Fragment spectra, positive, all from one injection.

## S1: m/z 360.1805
Strong [over 15%]: 163.076 [C10H11O2+] 105.034 [C7H5O+]
Weak [up to 15%]: 149.060 [C9H9O2+] 215.025 147.120 217.081
Which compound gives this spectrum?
Tentatively Di(propylene glycol) dibenzoate, CC(COCC(C)OC(=O)c1ccccc1)OC(=O)c1ccccc1 (C20H22O5, [M+NH4]+). Class: Benzene and substituted derivatives. Observed at 301 s.
Chance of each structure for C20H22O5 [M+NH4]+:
- Di(propylene glycol) dibenzoate, CC(COCC(C)OC(=O)c1ccccc1)OC(=O)c1ccccc1, p=61%
- 2-(2-benzoyloxypropoxy)propyl benzoate, CC(COC(=O)c1ccccc1)OCC(C)OC(=O)c1ccccc1, p=14%
- 2-(1-benzoyloxypropan-2-yloxy)propyl benzoate, CC(COC(=O)c1ccccc1)OC(C)COC(=O)c1ccccc1, p=6%
- 3-(3-benzoyloxypropoxy)propyl benzoate, O=C(OCCCOCCCOC(=O)c1ccccc1)c1ccccc1, p=4%
- none of these, p=15%

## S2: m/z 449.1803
Strong [over 15%]: 149.061 [C9H9O2+] 449.181 [C21H30NaO9+ precursor] 149.024 [C8H5O3+] 241.146 [C13H21O4+]
Weak [up to 15%]: 227.128 105.033 150.065 139.111 203.128 [C10H19O4+] 447.271
Annotation?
Best ion formula, uncertain: C21H30NaO9+. This scan alone may not settle the call. Observed at 307 s.

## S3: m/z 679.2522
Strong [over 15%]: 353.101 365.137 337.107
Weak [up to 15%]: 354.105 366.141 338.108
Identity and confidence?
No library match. Formula candidates: C40H39O10+ (100% of fragment height). Observed at 308 s.

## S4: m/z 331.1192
Strong [over 15%]: 149.060 [C9H9O2+] 105.034 [C7H5O+] 165.056 [C9H9O3+] 121.028 [C7H5O2+]
Weak [up to 15%]: 150.063 166.061
Annotation?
C18H19O6+; most likely C18H18O6 as [M+H]+. No structure assigned. This scan alone may not settle the call. Observed at 311 s.
Chance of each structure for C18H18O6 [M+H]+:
- O=C(OCCOCCOC(=O)c1ccc(O)cc1)c1ccccc1 (in silico), p=15%
- O=C(OCCOCCOC(=O)c1ccccc1O)c1ccccc1 (in silico), p=6%
- none of these, p=79%

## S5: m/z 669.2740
Strong [over 15%]: 669.272 [C30H46NaO15+ precursor] 337.105 353.100 609.253 [C28H42NaO13+] 549.235 489.209 [C24H34NaO9+] 610.255 227.145 [C16H19O+]
Weak [up to 15%]: 338.109 429.191 [C22H30NaO7+]
Best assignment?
Best ion formula, uncertain: C30H46NaO15+. Observed at 317 s.

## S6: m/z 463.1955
Strong [over 15%]: 463.195 [C22H32NaO9+ precursor] 347.111 [C16H20NaO7+]
Weak [up to 15%]: 461.257 233.077 [C11H14NaO4+] 348.116 243.085 149.060 [C9H9O2+] 461.222 245.140 [C12H21O5+] 261.111
Which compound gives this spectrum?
Best ion formula, uncertain: C22H32NaO9+. This scan alone may not settle the call. Observed at 322 s.

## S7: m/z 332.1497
Strong [over 15%]: 149.060 [C9H9O2+ (piece *CCOC(=O)c1ccccc1)] 121.029 [C7H5O2+ (piece *OC(=O)c1ccccc1)] 165.056 [C9H9O3+ (piece *OCCOC(=O)c1ccccc1)] 105.034 [C7H5O+ benzoyl]
Weak [up to 15%]: 150.063 166.060 122.032
Identity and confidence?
[M+NH4]+ of C18H18O5, probably Diethylene glycol dibenzoate, O=C(OCCOCCOC(=O)c1ccccc1)c1ccccc1. Class: Benzene and substituted derivatives. This scan alone may not settle the call. Observed at 308 s.
Chance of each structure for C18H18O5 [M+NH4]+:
- Diethylene glycol dibenzoate, O=C(OCCOCCOC(=O)c1ccccc1)c1ccccc1, p=85%
- none of these, p=15%

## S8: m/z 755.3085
Strong [over 15%]: 755.312 [C34H52NaO17+ precursor] 695.289 [C32H48NaO15+] 635.268 696.291
Weak [up to 15%]: 253.160 [C18H21O+] 575.248 [C28H40NaO11+] 313.180 636.271 455.208 515.230
Annotation?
Best ion formula, uncertain: C34H52NaO17+. Observed at 330 s.

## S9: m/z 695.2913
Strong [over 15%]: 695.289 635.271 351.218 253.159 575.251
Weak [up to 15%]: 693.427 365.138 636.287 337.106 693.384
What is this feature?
C32H48NaO15+; most likely C32H48O15 as [M+Na]+. No structure assigned. Observed at 332 s.

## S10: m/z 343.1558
Strong [over 15%]: 163.077 [C10H11O2+] 105.034 [C7H5O+]
Weak [up to 15%]: 149.061 [C9H9O2+] 179.069 [C10H11O3+] 164.079 106.039 211.134 [C12H19O3+] 107.086 [C8H11+] 135.047 247.086
Identity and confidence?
Tentatively Di(propylene glycol) dibenzoate, CC(COCC(C)OC(=O)c1ccccc1)OC(=O)c1ccccc1 (C20H22O5, [M+H]+). Class: Benzene and substituted derivatives. Observed at 299 s.
Chance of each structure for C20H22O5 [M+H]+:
- Di(propylene glycol) dibenzoate, CC(COCC(C)OC(=O)c1ccccc1)OC(=O)c1ccccc1, p=59%
- 2-(2-benzoyloxypropoxy)propyl benzoate, CC(COC(=O)c1ccccc1)OCC(C)OC(=O)c1ccccc1, p=11%
- 3-(3-benzoyloxypropoxy)propyl benzoate, O=C(OCCCOCCCOC(=O)c1ccccc1)c1ccccc1, p=10%
- 2-(1-benzoyloxypropan-2-yloxy)propyl benzoate, CC(COC(=O)c1ccccc1)OC(C)COC(=O)c1ccccc1, p=9%
- none of these, p=11%

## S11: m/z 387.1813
Strong [over 15%]: 105.070 [C8H9+] 121.065 [C8H9O+]
Weak [up to 15%]: 106.073 93.071 [C7H9+] 119.050 [C8H7O+] 103.056 122.067 111.045
Which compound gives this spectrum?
Tentatively Cc1ccc(C2OC3COC(c4ccc(C)cc4)OC3C(C(O)CO)O2)cc1 (C22H26O6, [M+H]+). Observed at 320 s.
Chance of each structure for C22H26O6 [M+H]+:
- Cc1ccc(C2OC3COC(c4ccc(C)cc4)OC3C(C(O)CO)O2)cc1, p=51%
- Cc1ccc(C2OCC(C3OC(c4ccc(C)cc4)OC3C(O)CO)O2)cc1, p=5%
- Cc1ccc(C2OCC(C(O)C(O)C3COC(c4ccc(C)cc4)O3)O2)cc1, p=4%
- none of these, p=40%

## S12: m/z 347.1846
Strong [over 15%]: 149.060 [C9H9O2+] 165.055 [C9H9O3+] 105.034 [C7H5O+] 121.029 [C7H5O2+]
Weak [up to 15%]: 150.067 345.131 347.182 [C18H28NaO5+ precursor] 106.039 166.059 345.174
Identity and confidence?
Best ion formula, uncertain: C18H28NaO5+. This ion alone may not settle the call. Observed at 314 s.

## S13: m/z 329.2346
Strong [over 15%]: 149.060 [C9H9O2+] 105.034 [C7H5O+]
Weak [up to 15%]: 293.212 [C18H29O3+] 157.123 [C9H17O2+] 121.104 193.123 211.136 109.101 [C8H13+] 139.113 [C9H15O+] 177.129
Identity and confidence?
A weak lead: FA 18:2;O3, C18H32O5, [M+H]+. Observed at 301 s.

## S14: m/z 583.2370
Strong [over 15%]: 583.236 [C26H40NaO13+ precursor] 523.215 [C24H36NaO11+] 463.197 201.127 403.172 [C20H28NaO7+] 143.086 [C11H11+] 524.219
Weak [up to 15%]: 581.364 267.157 343.152 [C18H24NaO5+]
What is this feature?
Best ion formula, uncertain: C26H40NaO13+. Observed at 302 s.

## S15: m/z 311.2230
Strong [over 15%]: 149.061 [C9H9O2+] 105.034 [C7H5O+]
Weak [up to 15%]: 235.087 105.070 [C8H9+] 151.112 [C10H15O+] 133.102 [C10H13+] 125.099 293.205 139.113 [C9H15O+] 123.082 [C8H11O+]
Annotation?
C18H31O4+; most likely C18H30O4 as [M+H]+. No structure assigned. Observed at 297 s.

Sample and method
Source: Homo sapiens
Mass spectrometer: maXis
Study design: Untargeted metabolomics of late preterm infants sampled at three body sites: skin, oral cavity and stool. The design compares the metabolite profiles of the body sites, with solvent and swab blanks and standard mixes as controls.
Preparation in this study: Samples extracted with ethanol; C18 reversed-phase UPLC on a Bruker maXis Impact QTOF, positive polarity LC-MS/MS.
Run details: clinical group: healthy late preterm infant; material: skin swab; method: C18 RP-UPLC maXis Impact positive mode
